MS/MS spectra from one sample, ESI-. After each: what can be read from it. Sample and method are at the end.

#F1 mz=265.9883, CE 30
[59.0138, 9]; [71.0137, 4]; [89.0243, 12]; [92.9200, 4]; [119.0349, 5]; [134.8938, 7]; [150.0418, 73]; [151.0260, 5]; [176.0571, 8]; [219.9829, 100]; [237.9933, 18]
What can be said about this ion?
Losses from the precursor: CH2O2 to 219.9829. The spectrum may be mixed. Elutes at 1.2 min.

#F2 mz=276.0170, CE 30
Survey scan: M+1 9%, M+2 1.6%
[186.0218, 100] [C7H8NO3S- (C2H2O4 lost)]; [204.0325, 11] [C7H10NO4S- (C2O3 lost)]; [230.0116, 37] [C8H8NO5S- (CH2O2 lost)]; [248.0222, 50] [C8H10NO6S- (CO lost)]
Identity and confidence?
Ion formula probably C9H10NO7S-. Elutes at 1.2 min.

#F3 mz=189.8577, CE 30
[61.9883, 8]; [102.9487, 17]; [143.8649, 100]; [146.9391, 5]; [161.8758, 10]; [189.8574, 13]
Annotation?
Reads as inorganic or metal-containing ion. This scan alone may not settle the call. Elutes at 1.2 min.

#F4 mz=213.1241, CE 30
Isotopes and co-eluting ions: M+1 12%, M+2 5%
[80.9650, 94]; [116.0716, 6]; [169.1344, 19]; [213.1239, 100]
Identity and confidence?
Ion formula C10H17N2O3-; adduct and structure open. Elutes at 1.2 min.

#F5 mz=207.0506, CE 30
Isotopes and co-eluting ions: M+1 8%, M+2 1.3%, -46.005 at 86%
[59.0139, 19] [C2H3O2-]; [73.0294, 37] [C3H5O2-]; [76.9148, 6]; [80.9653, 21]; [84.0634, 6]; [101.9409, 24]; [117.9357, 14]; [126.9529, 8]; [127.8707, 6]; [133.0503, 14] [C5H9O4- (C2H2O3 lost)]; [145.9306, 14]; [160.1484, 5]; [161.0452, 100] [C6H9O5- (CH2O2 lost)]; [162.9820, 15]; [163.0262, 7]
Identity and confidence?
Ion formula C7H11O7-; adduct and structure open. This scan alone may not settle the call. Elutes at 1.2 min.

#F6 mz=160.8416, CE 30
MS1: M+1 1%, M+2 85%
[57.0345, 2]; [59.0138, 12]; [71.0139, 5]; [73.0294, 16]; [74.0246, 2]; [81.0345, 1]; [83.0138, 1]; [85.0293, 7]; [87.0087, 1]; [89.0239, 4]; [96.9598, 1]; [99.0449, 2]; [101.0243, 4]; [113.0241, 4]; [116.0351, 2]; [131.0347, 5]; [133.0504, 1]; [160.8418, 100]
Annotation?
No annotation. Elutes at 1.2 min.

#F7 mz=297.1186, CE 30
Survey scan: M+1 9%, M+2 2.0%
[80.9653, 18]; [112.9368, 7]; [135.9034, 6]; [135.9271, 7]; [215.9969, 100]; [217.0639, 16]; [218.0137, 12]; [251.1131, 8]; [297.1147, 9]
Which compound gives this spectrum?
Ion formula C11H21O9-; adduct and structure open. This scan alone may not settle the call. Much of the strong signal is not assigned to this ion. Elutes at 1.2 min.

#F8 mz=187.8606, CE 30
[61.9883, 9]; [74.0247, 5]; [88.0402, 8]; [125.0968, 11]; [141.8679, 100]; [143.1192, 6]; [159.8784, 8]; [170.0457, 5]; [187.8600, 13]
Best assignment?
Reads as inorganic or metal-containing ion. The spectrum may be mixed. Elutes at 1.2 min.

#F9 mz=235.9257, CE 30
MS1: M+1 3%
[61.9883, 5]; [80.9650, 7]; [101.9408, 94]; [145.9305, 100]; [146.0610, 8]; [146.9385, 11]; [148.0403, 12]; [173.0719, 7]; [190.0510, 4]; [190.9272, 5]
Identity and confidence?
Reads as inorganic or metal-containing ion. This scan alone may not settle the call. Elutes at 1.2 min.

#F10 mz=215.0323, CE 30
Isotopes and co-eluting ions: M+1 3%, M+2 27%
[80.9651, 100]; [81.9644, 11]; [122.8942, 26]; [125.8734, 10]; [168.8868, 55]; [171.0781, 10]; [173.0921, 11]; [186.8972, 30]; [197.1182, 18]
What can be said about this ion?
Reads as inorganic or metal-containing ion. Elutes at 1.2 min.

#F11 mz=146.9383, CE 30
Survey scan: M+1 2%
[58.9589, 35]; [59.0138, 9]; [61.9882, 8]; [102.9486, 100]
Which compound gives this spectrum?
Reads as iron adduct ion (FeC2H3O4-). Elutes at 1.2 min.

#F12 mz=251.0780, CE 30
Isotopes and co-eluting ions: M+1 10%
[135.0309, 70] [C5H3N4O-]; [161.0465, 7] [C7H5N4O- (C3H6O3 lost)]; [251.0783, 100] [precursor]
Identity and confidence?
Tentatively Deoxyinosine, O=c1[nH]cnc2c1ncn2C1CC(O)C(CO)O1 (C10H12N4O4, [M-H]-). Class: Purine nucleosides. Elutes at 1.2 min.
Possible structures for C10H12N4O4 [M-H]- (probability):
- Deoxyinosine, O=c1[nH]cnc2c1ncn2C1CC(O)C(CO)O1: 0.61
- 1-[4-hydroxy-5-(hydroxymethyl)oxolan-2-yl]-7H-purin-6-one, O=c1c2[nH]cnc2ncn1C1CC(O)C(CO)O1: 0.03
- not listed: 0.36

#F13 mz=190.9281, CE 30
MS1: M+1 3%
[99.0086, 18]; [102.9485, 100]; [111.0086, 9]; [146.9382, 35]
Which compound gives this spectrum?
Reads as inorganic or metal-containing ion. Elutes at 1.2 min.

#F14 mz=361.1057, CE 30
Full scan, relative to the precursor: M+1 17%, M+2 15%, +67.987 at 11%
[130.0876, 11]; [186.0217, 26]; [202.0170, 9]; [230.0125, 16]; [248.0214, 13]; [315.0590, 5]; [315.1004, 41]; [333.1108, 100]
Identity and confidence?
Ranked ion formulas (unconfirmed): C14H21N2O7S- (77% of fragment height). Losses from the precursor: CO to 333.1108, CH2O2 to 315.1004. Elutes at 1.2 min.

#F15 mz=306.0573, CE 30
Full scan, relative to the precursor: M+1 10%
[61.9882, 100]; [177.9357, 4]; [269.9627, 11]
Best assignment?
Ranked ion formulas (unconfirmed): C9H12N3O9- (57% of fragment height); C15H10F2NO4- (57% of fragment height). Elutes at 1.2 min.

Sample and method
Source: Mus musculus
Instrument: Thermo Orbitrap Exploris 120
Study design: Young mice were gavaged with sodium fluoride at low or high dose or with saline for 8 weeks to test how fluoride affects the intestinal barrier and gut microbiota. Ileal contents were profiled by untargeted metabolomics to link metabolite changes to barrier and cytoskeleton effects.
Run details: time: 8 weeks; extract: 80% methanol-water; dose: 12 mg/kg; treatment: sodium fluoride (gavage); strain: C57BL/6J; material: ileal contents
Data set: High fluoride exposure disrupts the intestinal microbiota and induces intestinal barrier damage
